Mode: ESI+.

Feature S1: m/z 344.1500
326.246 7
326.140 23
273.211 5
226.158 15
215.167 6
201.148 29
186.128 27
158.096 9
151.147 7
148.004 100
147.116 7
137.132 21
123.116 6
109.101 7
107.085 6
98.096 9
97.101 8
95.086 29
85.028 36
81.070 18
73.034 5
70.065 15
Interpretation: Likely formula C14H27NO5S ([M+Na]+, ion C14H27NNaO5S+). A better scan would help confirm this. Confidence 0.82. tR 3.5 min.
Annotated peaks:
- 326.140: C14H25NNaO4S+ (H2O lost)
- 201.148: C11H21O3+
- 186.128: C13H16N+
- 158.096: C11H12N+
- 147.116: C11H15+
- 137.132: C10H17+
- 123.116: C9H15+
- 109.101: C8H13+
- 107.085: C8H11+
- 98.096: C6H12N+
- 97.101: C7H13+
- 95.086: C7H11+
- 85.028: C4H5O2+
- 81.070: C6H9+
- 70.065: C4H8N+

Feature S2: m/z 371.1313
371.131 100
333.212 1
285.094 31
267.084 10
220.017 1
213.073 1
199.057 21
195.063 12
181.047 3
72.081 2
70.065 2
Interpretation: Low-mass fragments fit 72.081 C4H10N+, 70.065 C4H8N+. tR 3.5 min.

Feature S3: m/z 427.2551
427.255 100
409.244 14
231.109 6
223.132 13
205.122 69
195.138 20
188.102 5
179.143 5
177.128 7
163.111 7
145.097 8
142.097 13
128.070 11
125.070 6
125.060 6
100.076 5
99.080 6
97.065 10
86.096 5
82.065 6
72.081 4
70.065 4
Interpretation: Losses from the precursor: H2O to 409.244. Tentative formulas, best first: C20H35N4O6+, score 0.74. If right, neutral C20H34N4O6, [M+H]+. Under C20H35N4O6+: peaks explained: 409.244 C20H33N4O5+, 231.109 C8H15N4O4+, 223.132 C13H19O3+, 205.122 C13H17O2+, 195.138 C12H19O2+, 188.102 C7H14N3O3+, 179.143 C12H19O+, 177.128 C12H17O+, 163.111 C11H15O+, 145.097 C6H13N2O2+, 142.097 C6H12N3O+, 128.070 C6H10NO2+, 125.070 C6H9N2O+, 125.060 C7H9O2+, 100.076 C5H10NO+, 99.080 C6H11O+, 97.065 C6H9O+, 86.096 C5H12N+, 82.065 C5H8N+, 72.081 C4H10N+, 70.065 C4H8N+. tR 3.5 min.

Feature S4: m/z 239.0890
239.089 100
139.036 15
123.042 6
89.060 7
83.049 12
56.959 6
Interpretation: Ion formula probably C10H16NaO5+. Confidence 0.83. tR 3.6 min.
Candidates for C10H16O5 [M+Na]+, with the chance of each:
- C=C(C(=O)OCCC(C)C(=O)O)C(C)O (in silico) (0.07)
- [(2R)-2-(hydroxymethyl)oxolan-3-yl] 4-oxopentanoate, CC(=O)CCC(=O)OC1CCOC1CO (0.04)
- other (0.89)
Annotated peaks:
- 239.089: C10H16NaO5+ precursor
- 139.036: C5H8NaO3+
- 123.042: C5H8NaO2+
- 89.060: C4H9O2+
- 83.049: C5H7O+

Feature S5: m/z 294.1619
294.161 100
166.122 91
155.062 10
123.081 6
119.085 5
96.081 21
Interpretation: Low-mass fragments fit 166.122 C10H16NO+, 123.081 C8H11O+, 119.085 C9H11+, 96.081 C6H10N+. Tentative formulas, best first: C17H25ClNO+, score 0.39. tR 3.6 min.

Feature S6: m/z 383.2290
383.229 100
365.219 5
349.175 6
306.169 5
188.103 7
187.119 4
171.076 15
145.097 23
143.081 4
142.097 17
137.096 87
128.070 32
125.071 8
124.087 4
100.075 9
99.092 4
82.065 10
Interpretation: Ion formula probably C18H31N4O5+. Another ion of the same compound would help confirm this. Confidence 0.52. tR 3.6 min.
Annotated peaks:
- 383.229: C18H31N4O5+ precursor
- 365.219: C18H29N4O4+ (H2O lost)
- 306.169: C17H24NO4+ (CH7N3O lost)
- 188.103: C7H14N3O3+
- 187.119: C7H15N4O2+
- 171.076: C7H11N2O3+
- 145.097: C6H13N2O2+
- 143.081: C6H11N2O2+
- 142.097: C6H12N3O+
- 137.096: C9H13O+
- 128.070: C6H10NO2+
- 125.071: C6H9N2O+
- 124.087: C6H10N3+
- 100.075: C5H10NO+
- 99.092: C5H11N2+
- 82.065: C5H8N+

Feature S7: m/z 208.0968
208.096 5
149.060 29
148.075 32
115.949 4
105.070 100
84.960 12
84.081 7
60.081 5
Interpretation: Likely formula C11H13NO3 ([M+H]+, ion C11H14NO3+). Confidence 0.82. tR 3.7 min.
Annotated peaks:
- 208.096: C11H14NO3+ precursor
- 149.060: C9H9O2+ (C2H5NO lost)
- 148.075: C9H10NO+ (C2H4O2 lost)
- 105.070: C8H9+
- 84.081: C5H10N+
- 60.081: C3H10N+

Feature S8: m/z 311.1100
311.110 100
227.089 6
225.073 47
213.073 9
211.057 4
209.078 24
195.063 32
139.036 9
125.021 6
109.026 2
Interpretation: Tentative formulas, best first: C13H20NaO7+, score 0.75. If right, neutral C13H20O7, [M+Na]+. Under C13H20NaO7+: peaks explained: 227.089 C9H16NaO5+, 225.073 C9H14NaO5+, 213.073 C8H14NaO5+, 211.057 C8H12NaO5+, 209.078 C9H14NaO4+, 195.063 C8H12NaO4+, 139.036 C5H8NaO3+, 125.021 C4H6NaO3+, 109.026 C4H6NaO2+. tR 3.7 min.

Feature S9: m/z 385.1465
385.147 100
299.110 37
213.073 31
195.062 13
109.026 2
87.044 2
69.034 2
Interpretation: [M+Na]+ of C16H26O9, probably CC(O)CC(=O)OC(C)CC(=O)OC(C)CC(=O)OC(C)CC(=O)O. Confidence 0.75. tR 3.7 min.
Candidates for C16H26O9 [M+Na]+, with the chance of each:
- CC(O)CC(=O)OC(C)CC(=O)OC(C)CC(=O)OC(C)CC(=O)O (0.75)
- other (0.25)
Annotated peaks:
- 385.147: C16H26NaO9+ precursor
- 299.110: C12H20NaO7+ (C4H6O2 lost)
- 213.073: C8H14NaO5+
- 195.062: C8H12NaO4+
- 109.026: C4H6NaO2+
- 87.044: C4H7O2+
- 69.034: C4H5O+

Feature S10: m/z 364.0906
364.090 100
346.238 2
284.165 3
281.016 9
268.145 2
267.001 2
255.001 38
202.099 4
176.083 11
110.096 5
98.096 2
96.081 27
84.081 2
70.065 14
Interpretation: Low-mass fragments fit 110.096 C7H12N+, 96.081 C6H10N+, 84.081 C5H10N+, 70.065 C4H8N+. Often a marker: 70.065 (proline immonium); isomers are possible. Tentative formulas, best first: C18H23BrNO2+, score 0.31; C12H19N3O8P+, score 0.31; C19H17ClF2NO2+, score 0.30. tR 3.8 min.

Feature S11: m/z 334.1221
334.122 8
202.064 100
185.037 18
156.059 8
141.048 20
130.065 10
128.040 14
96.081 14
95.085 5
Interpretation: Tentative formulas, best first: C16H20N3O3S+, score 0.86. If right, neutral C16H19N3O3S, [M+H]+. Under C16H20N3O3S+: main product ions: 156.059 C6H10N3S+, 141.048 C6H9N2S+, 130.065 C9H8N+, 96.081 C6H10N+, 95.085 C7H11+. tR 3.8 min.

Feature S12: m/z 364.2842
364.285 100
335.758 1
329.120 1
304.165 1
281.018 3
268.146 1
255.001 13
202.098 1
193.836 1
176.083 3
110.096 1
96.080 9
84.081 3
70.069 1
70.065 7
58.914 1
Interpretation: Low-mass fragments fit 110.096 C7H12N+, 96.080 C6H10N+, 84.081 C5H10N+, 70.065 C4H8N+. Often a marker: 84.081 (lysine or pipecolate immonium), 70.065 (proline immonium); isomers are possible. tR 3.8 min.

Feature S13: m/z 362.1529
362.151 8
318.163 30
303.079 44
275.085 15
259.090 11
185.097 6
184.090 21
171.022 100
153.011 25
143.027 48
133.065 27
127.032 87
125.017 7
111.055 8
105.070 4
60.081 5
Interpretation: Losses from the precursor: CO2 to 318.163, C3H9N to 303.079. Tentative formulas, best first: C18H24N3O3S+, score 0.77. If right, neutral C18H23N3O3S, [M+H]+. Under C18H24N3O3S+: fragments: 318.163 C17H24N3OS+, 303.079 C15H15N2O3S+, 275.085 C14H15N2O2S+, 259.090 C14H15N2OS+, 184.090 C8H14N3S+, 153.011 C6H5N2OS+, 143.027 C5H7N2OS+, 133.065 C9H9O+, 127.032 C5H7N2S+, 125.017 C5H5N2S+, 111.055 C5H7N2O+, 105.070 C8H9+, 60.081 C3H10N+. tR 3.9 min.

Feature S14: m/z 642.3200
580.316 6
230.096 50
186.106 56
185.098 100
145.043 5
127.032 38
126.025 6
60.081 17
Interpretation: Low-mass fragments fit 60.081 C3H10N+. Tentative formulas, best first: C38H48N3O2S2+, score 0.11. tR 3.9 min.

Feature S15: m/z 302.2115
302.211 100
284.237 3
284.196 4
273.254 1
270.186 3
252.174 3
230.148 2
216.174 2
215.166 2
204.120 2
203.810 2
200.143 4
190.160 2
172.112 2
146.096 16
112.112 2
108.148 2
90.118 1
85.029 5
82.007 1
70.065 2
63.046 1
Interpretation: Ion formula probably C19H28NO2+. Confidence 0.80. tR 4.0 min.
Candidates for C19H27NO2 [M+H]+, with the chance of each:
- CCC1(CC)CC(CCN2CCc3ccccc3C2)OC1=O (0.16)
- other (0.84)
Annotated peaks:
- 302.211: C19H28NO2+ precursor
- 270.186: C18H24NO+ (CH4O lost)
- 252.174: C18H22N+ (CH6O2 lost)
- 216.174: C15H22N+ (C4H6O2 lost)
- 215.166: C15H21N+•
- 200.143: C14H18N+
- 172.112: C12H14N+
- 146.096: C10H12N+
- 112.112: C7H14N+
- 85.029: C4H5O2+
- 70.065: C4H8N+

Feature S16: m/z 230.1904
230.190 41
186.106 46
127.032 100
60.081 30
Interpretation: Ion formula probably C16H24N+. A better scan would help confirm this. Some main peaks are unassigned, so the spectrum may be mixed. tR 4.0 min.

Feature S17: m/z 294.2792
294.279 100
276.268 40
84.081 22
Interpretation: Likely formula C19H35NO ([M+H]+, ion C19H36NO+). Confidence 0.82. tR 4.1 min.
Candidates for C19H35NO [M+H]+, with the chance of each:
- CCC(O)C(C)CCC(C)C=C1CC(C)C2CCCN2C1 (0.13)
- other (0.87)
Annotated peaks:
- 294.279: C19H36NO+ precursor
- 276.268: C19H34N+ (H2O lost)
- 84.081: C5H10N+

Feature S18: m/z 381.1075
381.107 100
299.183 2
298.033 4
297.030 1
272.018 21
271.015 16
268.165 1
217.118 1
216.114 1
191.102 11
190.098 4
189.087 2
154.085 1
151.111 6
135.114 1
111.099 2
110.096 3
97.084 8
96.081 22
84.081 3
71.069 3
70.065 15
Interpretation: Low-mass fragments fit 151.111 C10H15O+, 110.096 C7H12N+, 96.081 C6H10N+, 84.081 C5H10N+, 70.065 C4H8N+. Often a marker: 70.065 (proline immonium); isomers are possible. Tentative formulas, best first: C20H17N2O6+, score 0.39. tR 4.1 min.

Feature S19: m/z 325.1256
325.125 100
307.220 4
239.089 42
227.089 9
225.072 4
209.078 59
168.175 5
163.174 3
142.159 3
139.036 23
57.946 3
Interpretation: Likely formula C14H22O7 ([M+Na]+, ion C14H22NaO7+). Confidence 0.90. tR 4.1 min.
Annotated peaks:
- 325.125: C14H22NaO7+ precursor
- 239.089: C10H16NaO5+ (C4H6O2 lost)
- 227.089: C9H16NaO5+ (C5H6O2 lost)
- 225.072: C9H14NaO5+
- 209.078: C9H14NaO4+
- 139.036: C5H8NaO3+

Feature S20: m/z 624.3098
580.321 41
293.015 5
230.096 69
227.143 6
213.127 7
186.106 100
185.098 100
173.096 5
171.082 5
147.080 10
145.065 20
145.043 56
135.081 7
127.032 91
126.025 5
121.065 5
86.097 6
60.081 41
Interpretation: Losses from the precursor: CO2 to 580.321. Low-mass fragments fit 86.097 C5H12N+, 60.081 C3H10N+. Tentative formulas, best first: C34H46N3O6S+, score 0.12. tR 4.1 min.

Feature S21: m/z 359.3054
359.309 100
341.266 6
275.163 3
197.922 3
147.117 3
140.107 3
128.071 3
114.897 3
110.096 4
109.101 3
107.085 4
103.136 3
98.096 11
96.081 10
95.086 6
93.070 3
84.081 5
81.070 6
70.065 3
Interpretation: Low-mass fragments fit 147.117 C11H15+, 140.107 C8H14NO+, 128.071 C6H10NO2+, 110.096 C7H12N+, 109.101 C8H13+, 107.085 C8H11+, 98.096 C6H12N+, 96.081 C6H10N+, 95.086 C7H11+, 93.070 C7H9+, 84.081 C5H10N+, 81.070 C6H9+, 70.065 C4H8N+. Often a marker: 84.081 (lysine or pipecolate immonium), 70.065 (proline immonium); isomers are possible. tR 4.4 min.

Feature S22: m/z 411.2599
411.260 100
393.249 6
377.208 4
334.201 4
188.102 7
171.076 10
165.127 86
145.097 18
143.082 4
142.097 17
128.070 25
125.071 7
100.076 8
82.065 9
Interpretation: Likely formula C20H34N4O5 ([M+H]+, ion C20H35N4O5+). Confidence 0.74. tR 4.4 min.
Annotated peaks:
- 411.260: C20H35N4O5+ precursor
- 393.249: C20H33N4O4+ (H2O lost)
- 334.201: C19H28NO4+ (CH7N3O lost)
- 188.102: C7H14N3O3+
- 171.076: C7H11N2O3+
- 165.127: C11H17O+
- 145.097: C6H13N2O2+
- 143.082: C6H11N2O2+
- 142.097: C6H12N3O+
- 128.070: C6H10NO2+
- 125.071: C6H9N2O+
- 100.076: C5H10NO+
- 82.065: C5H8N+

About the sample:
Source given for the study: environmental samples
Acquired on: Q Exactive
Study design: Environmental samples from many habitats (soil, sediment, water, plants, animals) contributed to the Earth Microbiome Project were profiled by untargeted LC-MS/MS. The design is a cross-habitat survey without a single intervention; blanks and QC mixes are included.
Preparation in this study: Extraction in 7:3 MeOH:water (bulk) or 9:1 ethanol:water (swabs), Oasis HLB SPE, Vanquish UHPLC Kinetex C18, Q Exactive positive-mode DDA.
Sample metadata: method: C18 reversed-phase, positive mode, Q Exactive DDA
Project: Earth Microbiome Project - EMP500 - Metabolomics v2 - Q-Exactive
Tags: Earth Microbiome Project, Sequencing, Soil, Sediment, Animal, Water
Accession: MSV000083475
